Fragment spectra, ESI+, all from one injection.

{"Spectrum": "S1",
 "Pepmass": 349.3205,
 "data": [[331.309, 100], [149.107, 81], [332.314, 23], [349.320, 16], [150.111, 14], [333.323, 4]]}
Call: Ion C22H41N2O+, likely [M+H]+ of C22H40N2O; structure open. A better scan would help confirm this. (p = 0.72). Retention time: 391 s.
Peak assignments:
m/z 149.107 C9H13N2+
m/z 331.309 C22H39N2+
m/z 349.320 precursor

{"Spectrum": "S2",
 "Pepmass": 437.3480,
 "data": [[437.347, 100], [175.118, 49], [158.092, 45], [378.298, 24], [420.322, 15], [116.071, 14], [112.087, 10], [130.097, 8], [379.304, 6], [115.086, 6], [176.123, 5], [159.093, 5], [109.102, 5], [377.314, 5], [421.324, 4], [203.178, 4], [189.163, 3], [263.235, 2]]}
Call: Ion formula C24H45N4O3+; adduct and structure open. A better scan would help confirm this. (p = 0.96). Retention time: 362 s.
Peak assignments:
m/z 109.102 C8H13+
m/z 112.087 C5H10N3+
m/z 115.086 C5H11N2O+
m/z 116.071 C5H10NO2+
m/z 130.097 C5H12N3O+
m/z 158.092 C6H12N3O2+
m/z 175.118 C6H15N4O2+
m/z 189.163 C14H21+
m/z 377.314 C23H41N2O2+
m/z 420.322 C24H42N3O3+
m/z 437.347 precursor

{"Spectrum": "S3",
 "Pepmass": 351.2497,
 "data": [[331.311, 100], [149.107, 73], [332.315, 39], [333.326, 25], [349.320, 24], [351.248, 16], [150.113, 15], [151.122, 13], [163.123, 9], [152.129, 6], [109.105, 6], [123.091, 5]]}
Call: Ion formula C19H36NaO4+; adduct and structure open. This ion alone may not settle the call. Some main peaks are unassigned, so the spectrum may be mixed. Retention time: 385 s.

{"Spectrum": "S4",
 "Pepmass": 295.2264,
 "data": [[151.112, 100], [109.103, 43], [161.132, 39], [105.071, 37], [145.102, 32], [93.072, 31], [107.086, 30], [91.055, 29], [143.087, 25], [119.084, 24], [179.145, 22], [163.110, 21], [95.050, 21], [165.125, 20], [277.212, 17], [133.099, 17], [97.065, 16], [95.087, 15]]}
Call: Ion formula C18H31O3+; adduct and structure open. Retention time: 401 s.

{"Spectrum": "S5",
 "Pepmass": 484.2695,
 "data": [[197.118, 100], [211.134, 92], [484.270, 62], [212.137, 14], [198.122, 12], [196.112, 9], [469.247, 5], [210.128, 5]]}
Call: Ion formula probably C21H43NO9P+. A better scan would help confirm this. (p = 0.75). Retention time: 363 s.
Peak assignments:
m/z 196.112 C14H14N+
m/z 197.118 C11H17O3+
m/z 210.128 C15H16N+
m/z 211.134 C12H19O3+
m/z 484.270 precursor

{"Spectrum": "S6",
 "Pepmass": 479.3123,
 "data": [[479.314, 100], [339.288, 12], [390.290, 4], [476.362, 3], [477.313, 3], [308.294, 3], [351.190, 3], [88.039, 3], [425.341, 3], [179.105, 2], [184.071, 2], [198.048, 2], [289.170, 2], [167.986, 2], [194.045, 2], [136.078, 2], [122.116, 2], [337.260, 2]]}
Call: Low-mass fragments fit 88.039 C3H6NO2+. Retention time: 395 s.

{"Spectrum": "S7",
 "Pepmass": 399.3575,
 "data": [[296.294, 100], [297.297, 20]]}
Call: [M+H]+ of C23H46N2O3; probably pendecamaine, CCCCCCCCCCCCCCCC(=O)NCCC[N+](C)(C)CC(=O)[O-] or a near isomer. (p = 0.80). Retention time: 389 s.
Ranked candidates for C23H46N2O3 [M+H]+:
pendecamaine, CCCCCCCCCCCCCCCC(=O)NCCC[N+](C)(C)CC(=O)[O-]: 80%
other: 20%
Peak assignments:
m/z 296.294 C19H38NO+

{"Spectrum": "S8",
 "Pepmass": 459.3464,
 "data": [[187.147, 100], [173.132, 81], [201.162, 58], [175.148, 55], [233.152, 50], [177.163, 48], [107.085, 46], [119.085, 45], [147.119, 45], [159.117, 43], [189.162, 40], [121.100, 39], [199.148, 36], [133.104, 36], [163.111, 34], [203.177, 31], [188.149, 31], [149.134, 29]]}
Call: Ion formula C29H47O4+; adduct and structure open. A better scan would help confirm this. (p = 0.95). Retention time: 377 s.
Peak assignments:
m/z 107.085 C8H11+
m/z 119.085 C9H11+
m/z 121.100 C9H13+
m/z 159.117 C12H15+
m/z 163.111 C11H15O+
m/z 173.132 C13H17+
m/z 175.148 C13H19+
m/z 177.163 C13H21+
m/z 199.148 C15H19+
m/z 233.152 C15H21O2+

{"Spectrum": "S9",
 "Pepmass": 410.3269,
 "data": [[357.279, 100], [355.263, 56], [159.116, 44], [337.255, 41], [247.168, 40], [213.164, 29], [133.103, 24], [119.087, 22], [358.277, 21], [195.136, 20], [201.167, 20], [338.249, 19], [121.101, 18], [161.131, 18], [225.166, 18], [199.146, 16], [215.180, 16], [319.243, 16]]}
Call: Ion formula C24H44NO4+; adduct and structure open. A better scan would help confirm this. Retention time: 360 s.

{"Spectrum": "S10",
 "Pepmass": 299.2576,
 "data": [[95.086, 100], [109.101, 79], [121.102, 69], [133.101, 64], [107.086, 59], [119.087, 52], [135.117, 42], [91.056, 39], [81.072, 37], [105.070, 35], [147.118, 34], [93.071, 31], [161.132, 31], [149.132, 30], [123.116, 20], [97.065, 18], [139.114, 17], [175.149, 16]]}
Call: A weak lead: FA 18:1;O, C18H34O3, [M+H]+. (p = 0.51). Retention time: 398 s.
Peak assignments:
m/z 95.086 C7H11+
m/z 97.065 C6H9O+
m/z 105.070 C8H9+
m/z 107.086 C8H11+
m/z 109.101 C8H13+
m/z 123.116 C9H15+
m/z 133.101 C10H13+
m/z 135.117 C10H15+
m/z 149.132 C11H17+
m/z 161.132 C12H17+

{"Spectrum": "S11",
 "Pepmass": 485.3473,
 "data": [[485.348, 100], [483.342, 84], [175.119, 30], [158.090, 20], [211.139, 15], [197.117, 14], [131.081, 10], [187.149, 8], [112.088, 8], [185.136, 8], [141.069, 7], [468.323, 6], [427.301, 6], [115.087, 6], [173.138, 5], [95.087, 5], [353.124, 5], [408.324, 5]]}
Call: Ion formula probably C28H45N4O3+. Retention time: 366 s.

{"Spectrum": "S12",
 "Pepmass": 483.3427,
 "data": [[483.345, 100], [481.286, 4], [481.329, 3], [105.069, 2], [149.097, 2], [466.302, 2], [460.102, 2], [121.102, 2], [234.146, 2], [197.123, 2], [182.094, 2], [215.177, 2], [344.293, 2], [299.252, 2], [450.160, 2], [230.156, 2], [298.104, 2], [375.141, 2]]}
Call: Ion formula probably C29H48NaO4+. A better scan would help confirm this. Retention time: 368 s.

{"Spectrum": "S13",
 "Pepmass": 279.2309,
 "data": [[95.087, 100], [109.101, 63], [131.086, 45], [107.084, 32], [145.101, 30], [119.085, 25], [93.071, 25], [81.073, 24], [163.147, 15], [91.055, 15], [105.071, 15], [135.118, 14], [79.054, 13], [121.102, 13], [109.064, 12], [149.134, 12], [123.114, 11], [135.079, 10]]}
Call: Ion formula C18H31O2+; adduct and structure open. Likely class: Fatty Acyls. (p = 1.00). Retention time: 388 s.
Peak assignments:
m/z 79.054 C6H7+
m/z 91.055 C7H7+
m/z 105.071 C8H9+
m/z 107.084 C8H11+
m/z 109.064 C7H9O+
m/z 109.101 C8H13+
m/z 119.085 C9H11+
m/z 121.102 C9H13+
m/z 131.086 C10H11+
m/z 145.101 C11H13+
m/z 163.147 C12H19+

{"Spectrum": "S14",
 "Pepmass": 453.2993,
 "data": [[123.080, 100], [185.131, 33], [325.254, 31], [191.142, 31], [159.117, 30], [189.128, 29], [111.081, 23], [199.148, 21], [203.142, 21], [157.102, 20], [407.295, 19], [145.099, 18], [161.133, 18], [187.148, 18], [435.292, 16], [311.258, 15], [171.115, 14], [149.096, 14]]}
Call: Ion C29H41O4+, likely [M+H]+ of C29H40O4; structure open. (p = 0.84). Retention time: 380 s.
Peak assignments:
m/z 123.080 C8H11O+
m/z 149.096 C10H13O+
m/z 157.102 C12H13+
m/z 159.117 C12H15+
m/z 161.133 C12H17+
m/z 187.148 C14H19+
m/z 189.128 C13H17O+
m/z 191.142 C13H19O+
m/z 199.148 C15H19+
m/z 203.142 C14H19O+
m/z 311.258 C19H35O3+
m/z 325.254 C23H33O+
m/z 407.295 C28H39O2+

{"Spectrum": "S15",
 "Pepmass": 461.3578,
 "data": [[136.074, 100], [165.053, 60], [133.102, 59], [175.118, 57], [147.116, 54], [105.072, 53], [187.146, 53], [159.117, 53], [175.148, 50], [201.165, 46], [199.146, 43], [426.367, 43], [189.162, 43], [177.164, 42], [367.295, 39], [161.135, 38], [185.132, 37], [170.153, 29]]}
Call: Low-mass fragments fit 159.117 C12H15+. Retention time: 369 s.

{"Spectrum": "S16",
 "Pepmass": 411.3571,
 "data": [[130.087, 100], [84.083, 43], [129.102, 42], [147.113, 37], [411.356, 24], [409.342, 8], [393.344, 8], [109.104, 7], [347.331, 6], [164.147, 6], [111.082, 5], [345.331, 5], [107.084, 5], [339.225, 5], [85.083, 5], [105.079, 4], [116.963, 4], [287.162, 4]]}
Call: Ion C24H47N2O3+, likely [M+H]+ of C24H46N2O3; structure open. Likely class: Carboxylic acids and derivatives. A better scan would help confirm this. (p = 0.72). Retention time: 377 s.
Peak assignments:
m/z 129.102 C6H13N2O+
m/z 130.087 C6H12NO2+
m/z 147.113 C6H15N2O2+
m/z 411.356 precursor

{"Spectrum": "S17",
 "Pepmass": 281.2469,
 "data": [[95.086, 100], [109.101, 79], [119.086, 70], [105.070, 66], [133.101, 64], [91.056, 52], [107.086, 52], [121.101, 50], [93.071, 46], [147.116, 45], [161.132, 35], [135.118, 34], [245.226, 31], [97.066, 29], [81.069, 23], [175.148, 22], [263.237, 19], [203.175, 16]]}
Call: Ion formula C18H33O2+; adduct and structure open. Likely class: Fatty Acyls. A better scan would help confirm this. (p = 0.98). Retention time: 396 s.
Peak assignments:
m/z 81.069 C6H9+
m/z 97.066 C6H9O+
m/z 105.070 C8H9+
m/z 107.086 C8H11+
m/z 109.101 C8H13+
m/z 119.086 C9H11+
m/z 121.101 C9H13+
m/z 133.101 C10H13+
m/z 147.116 C11H15+
m/z 245.226 C18H29+
m/z 263.237 C18H31O+

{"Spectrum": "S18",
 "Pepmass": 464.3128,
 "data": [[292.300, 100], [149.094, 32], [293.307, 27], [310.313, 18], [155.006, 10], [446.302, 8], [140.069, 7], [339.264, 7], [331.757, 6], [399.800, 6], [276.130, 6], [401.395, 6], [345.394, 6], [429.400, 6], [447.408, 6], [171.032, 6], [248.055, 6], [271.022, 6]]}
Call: A weak lead: LPE O-18:2, C23H46NO6P, [M+H]+. (p = 0.62). Retention time: 411 s.
Peak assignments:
m/z 292.300 C20H38N+
m/z 339.264 C17H40O4P+
m/z 446.302 C23H45NO5P+

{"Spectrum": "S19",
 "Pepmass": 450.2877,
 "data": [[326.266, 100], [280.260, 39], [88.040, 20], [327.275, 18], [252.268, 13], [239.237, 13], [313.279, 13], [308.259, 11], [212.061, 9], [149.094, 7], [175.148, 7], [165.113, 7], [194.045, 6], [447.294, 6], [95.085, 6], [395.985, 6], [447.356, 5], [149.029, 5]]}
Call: Low-mass fragments fit 95.085 C7H11+. Retention time: 387 s.

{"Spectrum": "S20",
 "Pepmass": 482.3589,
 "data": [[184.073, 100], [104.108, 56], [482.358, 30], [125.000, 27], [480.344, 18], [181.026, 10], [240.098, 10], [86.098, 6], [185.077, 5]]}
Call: Probably LPC O-16:0, C24H52NO6P, as [M+H]+. (p = 0.75). Retention time: 404 s.
Peak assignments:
m/z 125.000 C2H6O4P+
m/z 181.026 C5H10O5P+
m/z 184.073 C5H15NO4P+
m/z 240.098 C8H19NO5P+
m/z 482.358 precursor

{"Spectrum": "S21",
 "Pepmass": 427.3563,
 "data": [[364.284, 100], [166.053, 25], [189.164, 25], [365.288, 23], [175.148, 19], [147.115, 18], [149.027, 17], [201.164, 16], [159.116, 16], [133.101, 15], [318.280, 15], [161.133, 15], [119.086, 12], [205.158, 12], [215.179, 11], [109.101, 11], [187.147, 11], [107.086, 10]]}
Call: Ion formula probably C29H47O2+. A better scan would help confirm this. Retention time: 401 s.

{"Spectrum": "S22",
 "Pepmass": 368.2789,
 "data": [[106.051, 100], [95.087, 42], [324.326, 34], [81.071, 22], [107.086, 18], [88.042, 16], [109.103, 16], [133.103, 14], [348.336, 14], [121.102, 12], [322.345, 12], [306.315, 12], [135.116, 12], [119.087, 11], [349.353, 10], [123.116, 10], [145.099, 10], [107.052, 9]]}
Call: Ion formula C21H38NO4+; adduct and structure open. Retention time: 411 s.

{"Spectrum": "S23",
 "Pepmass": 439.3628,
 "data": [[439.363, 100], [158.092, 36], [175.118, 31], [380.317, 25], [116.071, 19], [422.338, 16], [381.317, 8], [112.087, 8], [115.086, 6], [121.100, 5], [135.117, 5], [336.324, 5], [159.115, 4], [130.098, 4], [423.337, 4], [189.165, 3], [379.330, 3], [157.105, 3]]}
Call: Probably FA 18:1 amide of arginine, C24H46N4O3, as [M+H]+. (p = 0.83). Retention time: 380 s.
Peak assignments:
m/z 112.087 C5H10N3+
m/z 115.086 C5H11N2O+
m/z 116.071 C5H10NO2+
m/z 130.098 C5H12N3O+
m/z 135.117 C10H15+
m/z 158.092 C6H12N3O2+
m/z 175.118 C6H15N4O2+
m/z 189.165 C14H21+
m/z 379.330 C23H43N2O2+
m/z 380.317 C23H42NO3+
m/z 422.338 C24H44N3O3+
m/z 439.363 precursor

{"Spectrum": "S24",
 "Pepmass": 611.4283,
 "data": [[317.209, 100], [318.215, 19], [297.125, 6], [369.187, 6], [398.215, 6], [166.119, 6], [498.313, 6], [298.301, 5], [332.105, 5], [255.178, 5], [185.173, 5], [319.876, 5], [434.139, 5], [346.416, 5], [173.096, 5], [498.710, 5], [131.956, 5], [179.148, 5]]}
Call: Ion formula probably C38H59O6+. (p = 0.54). Retention time: 408 s.
Peak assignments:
m/z 173.096 C12H13O+
m/z 297.125 C22H17O+
m/z 317.209 C20H29O3+

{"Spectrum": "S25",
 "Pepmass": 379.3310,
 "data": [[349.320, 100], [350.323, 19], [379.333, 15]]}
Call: Mass differences fit CH2O to 349.320. Tentative formulas, best first: C23H43N2O2+ (41% of fragment height). Top candidate: [M+H]+ of C23H42N2O2. Retention time: 403 s.

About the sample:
Organism or sample type: Mus musculus
MS platform: impact
This injection: extract: methanol-water (1:1); material: caecum tissue; method: C18 RP-UHPLC, Bruker Maxis Impact, positive ESI; health: healthy
Project: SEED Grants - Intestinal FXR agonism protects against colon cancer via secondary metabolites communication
Keywords: SEED Grants, Mouse, GNPS, Metabolomics
